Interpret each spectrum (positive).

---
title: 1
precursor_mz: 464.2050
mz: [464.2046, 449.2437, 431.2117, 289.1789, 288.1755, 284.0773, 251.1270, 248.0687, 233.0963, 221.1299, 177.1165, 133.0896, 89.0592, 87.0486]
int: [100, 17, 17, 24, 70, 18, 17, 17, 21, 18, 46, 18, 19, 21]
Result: Neutral losses: C6H8O6 to 288.1755. Fragments with one fitting formula: 89.0592 C4H9O2+. Retention time: 3.7 min.

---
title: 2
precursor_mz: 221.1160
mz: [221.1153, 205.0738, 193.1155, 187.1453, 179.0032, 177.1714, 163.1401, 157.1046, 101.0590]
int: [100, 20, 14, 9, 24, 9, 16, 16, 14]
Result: The ion is C13H17O3+. This scan alone may not settle the call. Retention time: 3.7 min.

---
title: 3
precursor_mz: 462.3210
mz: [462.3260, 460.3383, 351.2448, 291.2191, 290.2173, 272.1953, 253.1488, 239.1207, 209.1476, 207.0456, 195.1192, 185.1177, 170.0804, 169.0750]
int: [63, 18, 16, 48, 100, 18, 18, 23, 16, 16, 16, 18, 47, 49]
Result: Formula candidates: C24H48NO5S+ (score 0.15, explains 75%). Retention time: 4.7 min.

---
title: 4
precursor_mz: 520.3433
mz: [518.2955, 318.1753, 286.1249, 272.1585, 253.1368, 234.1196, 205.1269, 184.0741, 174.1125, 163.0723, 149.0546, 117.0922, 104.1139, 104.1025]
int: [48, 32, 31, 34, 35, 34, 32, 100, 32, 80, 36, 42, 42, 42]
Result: Tentative composition C26H51NO7P+. This scan alone may not settle the call. Retention time: 5.7 min.

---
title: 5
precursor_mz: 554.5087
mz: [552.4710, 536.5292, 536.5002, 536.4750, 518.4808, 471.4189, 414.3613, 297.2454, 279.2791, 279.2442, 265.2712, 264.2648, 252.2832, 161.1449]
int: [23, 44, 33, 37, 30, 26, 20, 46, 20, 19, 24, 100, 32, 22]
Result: Neutral losses: H2O to 536.5002. Tentative composition C34H68NO4+. This scan alone may not settle the call. Much of the strong signal is not assigned to this ion. Retention time: 9.5 min.

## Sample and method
Source: Homo sapiens
Instrument: maXis
Extract: 80% methanol
Treatment: decomposition of donor body outdoors
Material: skin swab
Clinical group: deceased
Method: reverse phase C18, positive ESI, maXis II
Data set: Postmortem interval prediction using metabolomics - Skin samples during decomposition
